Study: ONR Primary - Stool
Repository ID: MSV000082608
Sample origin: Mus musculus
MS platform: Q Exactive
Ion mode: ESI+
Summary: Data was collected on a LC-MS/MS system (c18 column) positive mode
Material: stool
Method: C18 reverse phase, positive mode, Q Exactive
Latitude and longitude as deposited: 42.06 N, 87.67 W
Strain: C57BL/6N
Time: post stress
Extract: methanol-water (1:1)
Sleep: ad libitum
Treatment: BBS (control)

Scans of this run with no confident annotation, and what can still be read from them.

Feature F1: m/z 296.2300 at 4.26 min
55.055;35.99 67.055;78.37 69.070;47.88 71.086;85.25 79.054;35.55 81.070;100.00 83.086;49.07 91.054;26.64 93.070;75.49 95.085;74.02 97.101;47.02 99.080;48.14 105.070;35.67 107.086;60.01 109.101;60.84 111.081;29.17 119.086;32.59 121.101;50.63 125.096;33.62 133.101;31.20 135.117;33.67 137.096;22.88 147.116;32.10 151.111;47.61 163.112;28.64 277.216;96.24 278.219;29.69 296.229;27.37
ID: A weak lead: FA 18:3;O, C18H30O3, [M+H]+. What was isolated is the M+1 isotope of that ion. Estimated probability 0.51.

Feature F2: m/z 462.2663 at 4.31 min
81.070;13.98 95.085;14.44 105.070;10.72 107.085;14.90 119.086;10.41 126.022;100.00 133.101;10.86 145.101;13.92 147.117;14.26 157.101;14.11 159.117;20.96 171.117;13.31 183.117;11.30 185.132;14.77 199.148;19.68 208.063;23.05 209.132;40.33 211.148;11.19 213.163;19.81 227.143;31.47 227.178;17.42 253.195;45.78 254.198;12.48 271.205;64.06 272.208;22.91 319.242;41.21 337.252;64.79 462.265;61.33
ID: Peaks explained: 337.252 C24H33O+, 126.022 C2H8NO3S+. Tentative composition C26H40NO4S+. Estimated probability 0.64.

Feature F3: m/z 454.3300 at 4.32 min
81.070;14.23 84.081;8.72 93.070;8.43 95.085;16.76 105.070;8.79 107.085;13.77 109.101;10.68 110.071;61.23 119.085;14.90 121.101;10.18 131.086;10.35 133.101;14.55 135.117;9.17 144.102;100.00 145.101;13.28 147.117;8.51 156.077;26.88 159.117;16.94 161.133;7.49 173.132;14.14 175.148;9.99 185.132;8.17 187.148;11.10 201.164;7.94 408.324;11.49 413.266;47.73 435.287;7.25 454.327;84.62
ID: Precursor loses CH2O2 to 408.324. By mass alone: 159.117 C12H15+, 156.077 C6H10N3O2+, 144.102 C7H14NO2+, 110.071 C5H8N3+, 95.085 C7H11+.

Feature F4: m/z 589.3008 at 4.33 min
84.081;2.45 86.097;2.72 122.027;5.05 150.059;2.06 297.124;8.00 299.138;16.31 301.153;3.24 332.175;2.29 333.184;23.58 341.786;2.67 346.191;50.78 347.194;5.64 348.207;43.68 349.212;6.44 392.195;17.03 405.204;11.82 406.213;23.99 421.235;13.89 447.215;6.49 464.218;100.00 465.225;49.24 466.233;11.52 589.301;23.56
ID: Assigned ions: 466.233 C26H32N3O5+, 464.218 C26H30N3O5+, 406.213 C24H28N3O3+, 392.195 C23H26N3O3+, 348.207 C22H26N3O+, 346.191 C22H24N3O+. C33H41N4O6+; most likely C33H40N4O6 as [M+H]+. No structure assigned. Class: Tetrapyrroles and derivatives. Estimated probability 0.84.
Ranked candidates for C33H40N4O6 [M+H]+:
  CC=C1C(=CC2=NC(=Cc3[nH]c(CC4NC(=O)C(CC)=C4C)c(C)c3CCC(=O)O)C(CCC(=O)O)=C2C)NC(=O)C1C (in silico) (0.10)
  none of these (0.90)

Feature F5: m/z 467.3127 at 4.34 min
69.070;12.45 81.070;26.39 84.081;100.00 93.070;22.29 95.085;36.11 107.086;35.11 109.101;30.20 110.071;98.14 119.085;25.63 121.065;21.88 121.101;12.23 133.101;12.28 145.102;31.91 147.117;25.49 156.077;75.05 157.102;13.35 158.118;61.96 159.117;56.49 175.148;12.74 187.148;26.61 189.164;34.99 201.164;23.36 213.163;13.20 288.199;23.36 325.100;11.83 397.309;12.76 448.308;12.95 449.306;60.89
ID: By mass alone: 159.117 C12H15+, 158.118 C8H16NO2+, 156.077 C6H10N3O2+, 110.071 C5H8N3+, 84.081 C5H10N+.

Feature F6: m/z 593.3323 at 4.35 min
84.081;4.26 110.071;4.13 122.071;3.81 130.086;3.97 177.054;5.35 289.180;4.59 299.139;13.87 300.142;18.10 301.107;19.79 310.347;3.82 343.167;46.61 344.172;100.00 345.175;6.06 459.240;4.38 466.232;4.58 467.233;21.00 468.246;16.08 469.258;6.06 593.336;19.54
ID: Fragment formulas: 467.233 C30H31N2O3+, 343.167 C19H23N2O4+, 301.107 C17H17O5+. C33H45N4O6+; most likely C33H44N4O6 as [M+H]+. No structure assigned. Class: Tetrapyrroles and derivatives. Estimated probability 0.78.
Ranked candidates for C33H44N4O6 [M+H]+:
  Urobilinogen, CCC1=C(C)C(Cc2[nH]c(Cc3[nH]c(CC4NC(=O)C(C)=C4CC)c(C)c3CCC(=O)O)c(CCC(=O)O)c2C)NC1=O (0.51)
  CCC=C(C)C(Cc1[nH]c(C=C2N=C(CC3NC(=O)C(C)=C3CC)C(C)=C2CCC(=O)O)c(CCC(=O)O)c1C)NC=O (0.09)
  none of these (0.40)

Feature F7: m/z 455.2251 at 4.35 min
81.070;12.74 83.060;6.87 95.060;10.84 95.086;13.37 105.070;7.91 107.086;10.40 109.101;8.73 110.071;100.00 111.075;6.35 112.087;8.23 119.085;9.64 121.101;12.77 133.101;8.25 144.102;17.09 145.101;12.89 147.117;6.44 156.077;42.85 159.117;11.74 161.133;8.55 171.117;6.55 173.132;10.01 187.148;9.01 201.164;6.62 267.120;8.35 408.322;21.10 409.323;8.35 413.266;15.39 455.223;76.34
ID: By mass alone: 156.077 C6H10N3O2+, 145.101 C11H13+, 144.102 C7H14NO2+, 110.071 C5H8N3+, 95.086 C7H11+.

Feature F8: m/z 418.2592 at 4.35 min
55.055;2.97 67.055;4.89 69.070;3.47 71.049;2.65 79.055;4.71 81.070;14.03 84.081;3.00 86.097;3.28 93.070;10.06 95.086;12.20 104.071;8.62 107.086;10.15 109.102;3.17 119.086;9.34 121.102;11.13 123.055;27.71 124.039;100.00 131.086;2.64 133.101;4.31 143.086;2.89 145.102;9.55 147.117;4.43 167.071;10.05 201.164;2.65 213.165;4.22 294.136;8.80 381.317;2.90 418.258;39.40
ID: By mass alone: 124.039 C6H6NO2+, 123.055 C6H7N2O+, 121.102 C9H13+, 95.086 C7H11+, 81.070 C6H9+.

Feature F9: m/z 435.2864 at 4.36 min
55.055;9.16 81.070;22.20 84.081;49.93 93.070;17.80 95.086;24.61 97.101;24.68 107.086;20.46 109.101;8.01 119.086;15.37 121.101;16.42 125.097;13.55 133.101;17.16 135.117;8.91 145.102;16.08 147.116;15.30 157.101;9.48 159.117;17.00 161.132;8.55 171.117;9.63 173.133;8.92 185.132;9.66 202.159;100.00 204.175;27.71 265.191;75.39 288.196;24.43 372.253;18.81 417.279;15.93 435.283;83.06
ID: Formula candidates: C24H39N2O5+, score 0.80. Under C24H39N2O5+: main product ions: 265.191 C15H25N2O2+, 202.159 C14H20N+.

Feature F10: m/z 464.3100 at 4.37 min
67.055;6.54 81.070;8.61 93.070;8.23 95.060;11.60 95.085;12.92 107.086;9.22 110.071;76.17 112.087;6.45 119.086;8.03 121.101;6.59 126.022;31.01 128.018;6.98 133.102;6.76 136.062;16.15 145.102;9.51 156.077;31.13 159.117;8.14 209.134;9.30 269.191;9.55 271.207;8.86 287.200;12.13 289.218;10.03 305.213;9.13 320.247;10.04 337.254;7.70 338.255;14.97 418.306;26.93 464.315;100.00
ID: Precursor loses CH2O2 to 418.306. By mass alone: 156.077 C6H10N3O2+, 136.062 C5H6N5+, 110.071 C5H8N3+, 95.085 C7H11+, 95.060 C5H7N2+.

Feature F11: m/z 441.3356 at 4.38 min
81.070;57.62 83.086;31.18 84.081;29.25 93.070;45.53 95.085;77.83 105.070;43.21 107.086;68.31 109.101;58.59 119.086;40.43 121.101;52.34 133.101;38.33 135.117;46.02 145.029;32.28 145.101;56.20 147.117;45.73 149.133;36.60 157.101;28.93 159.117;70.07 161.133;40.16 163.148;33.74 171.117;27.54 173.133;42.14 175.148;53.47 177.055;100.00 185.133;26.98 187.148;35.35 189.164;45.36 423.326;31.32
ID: Precursor loses H2O to 423.326. By mass alone: 159.117 C12H15+, 109.101 C8H13+, 107.086 C8H11+, 95.085 C7H11+, 81.070 C6H9+.

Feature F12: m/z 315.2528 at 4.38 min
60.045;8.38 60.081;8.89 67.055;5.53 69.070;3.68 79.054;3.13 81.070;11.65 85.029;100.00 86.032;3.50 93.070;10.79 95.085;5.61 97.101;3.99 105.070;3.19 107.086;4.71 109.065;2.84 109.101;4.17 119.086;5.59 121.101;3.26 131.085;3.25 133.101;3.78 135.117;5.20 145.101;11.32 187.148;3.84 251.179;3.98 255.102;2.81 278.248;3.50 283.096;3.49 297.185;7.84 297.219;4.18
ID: Tentative composition C18H35O4+. This ion alone may not settle the call. Estimated probability 0.79.

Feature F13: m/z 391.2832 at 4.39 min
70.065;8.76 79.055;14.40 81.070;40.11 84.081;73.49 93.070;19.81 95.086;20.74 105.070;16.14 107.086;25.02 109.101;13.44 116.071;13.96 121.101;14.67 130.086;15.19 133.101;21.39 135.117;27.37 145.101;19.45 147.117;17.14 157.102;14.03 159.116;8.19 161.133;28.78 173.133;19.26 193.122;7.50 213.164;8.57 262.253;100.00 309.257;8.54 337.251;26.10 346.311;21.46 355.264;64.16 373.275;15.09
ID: By mass alone: 161.133 C12H17+, 135.117 C10H15+, 107.086 C8H11+, 84.081 C5H10N+, 81.070 C6H9+.

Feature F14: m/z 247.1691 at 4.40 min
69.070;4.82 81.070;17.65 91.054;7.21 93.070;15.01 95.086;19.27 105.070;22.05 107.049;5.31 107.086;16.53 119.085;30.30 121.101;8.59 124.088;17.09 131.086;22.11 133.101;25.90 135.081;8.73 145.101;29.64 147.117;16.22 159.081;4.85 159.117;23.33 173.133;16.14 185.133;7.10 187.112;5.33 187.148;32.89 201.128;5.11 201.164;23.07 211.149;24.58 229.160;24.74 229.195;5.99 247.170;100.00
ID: Possibly a dimer of the ion at 124.088. Precursor loses H2O to 229.160, 2 H2O to 211.149, CH2O2 to 201.164, C2H4O2 to 187.148. By mass alone: 159.117 C12H15+, 145.101 C11H13+, 133.101 C10H13+, 131.086 C10H11+, 119.085 C9H11+.

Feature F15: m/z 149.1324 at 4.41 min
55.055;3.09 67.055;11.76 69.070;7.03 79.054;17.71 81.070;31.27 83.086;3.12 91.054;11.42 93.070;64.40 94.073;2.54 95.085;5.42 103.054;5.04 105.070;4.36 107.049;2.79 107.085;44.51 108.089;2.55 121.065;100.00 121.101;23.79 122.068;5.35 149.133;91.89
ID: Ion formula C11H17+; adduct and structure open. Estimated probability 1.00.

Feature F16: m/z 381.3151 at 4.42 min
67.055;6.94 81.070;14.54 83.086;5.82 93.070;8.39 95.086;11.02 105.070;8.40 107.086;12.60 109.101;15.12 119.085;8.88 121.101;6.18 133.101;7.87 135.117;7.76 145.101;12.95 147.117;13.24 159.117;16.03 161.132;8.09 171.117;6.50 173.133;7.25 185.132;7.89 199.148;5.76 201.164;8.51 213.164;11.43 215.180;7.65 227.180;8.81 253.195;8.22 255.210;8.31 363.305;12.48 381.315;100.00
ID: Precursor loses H2O to 363.305. By mass alone: 159.117 C12H15+, 147.117 C11H15+, 145.101 C11H13+, 109.101 C8H13+, 81.070 C6H9+.

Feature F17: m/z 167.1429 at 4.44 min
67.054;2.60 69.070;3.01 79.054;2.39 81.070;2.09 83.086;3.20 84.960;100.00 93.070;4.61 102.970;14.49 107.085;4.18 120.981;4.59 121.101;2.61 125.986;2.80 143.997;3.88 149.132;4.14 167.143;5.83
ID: Ion formula C11H19O+; adduct and structure open. Some main peaks are unassigned, so the spectrum may be mixed.

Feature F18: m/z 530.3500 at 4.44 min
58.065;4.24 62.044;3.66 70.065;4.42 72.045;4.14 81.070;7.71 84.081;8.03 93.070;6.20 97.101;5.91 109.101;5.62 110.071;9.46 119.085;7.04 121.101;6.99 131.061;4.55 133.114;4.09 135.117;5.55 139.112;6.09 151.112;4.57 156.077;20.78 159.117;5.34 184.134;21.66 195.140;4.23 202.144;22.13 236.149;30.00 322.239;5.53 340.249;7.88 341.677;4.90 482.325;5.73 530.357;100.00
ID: By mass alone: 156.077 C6H10N3O2+, 119.085 C9H11+, 110.071 C5H8N3+, 84.081 C5H10N+, 81.070 C6H9+.

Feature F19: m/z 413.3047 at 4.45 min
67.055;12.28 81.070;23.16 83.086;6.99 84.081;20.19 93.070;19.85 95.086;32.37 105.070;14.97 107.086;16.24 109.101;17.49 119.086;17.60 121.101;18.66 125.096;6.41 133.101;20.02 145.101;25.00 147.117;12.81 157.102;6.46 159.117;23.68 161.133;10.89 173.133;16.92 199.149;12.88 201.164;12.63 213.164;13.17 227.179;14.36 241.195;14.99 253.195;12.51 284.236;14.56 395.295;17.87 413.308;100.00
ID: Precursor loses H2O to 395.295. By mass alone: 159.117 C12H15+, 145.101 C11H13+, 95.086 C7H11+, 84.081 C5H10N+, 81.070 C6H9+.
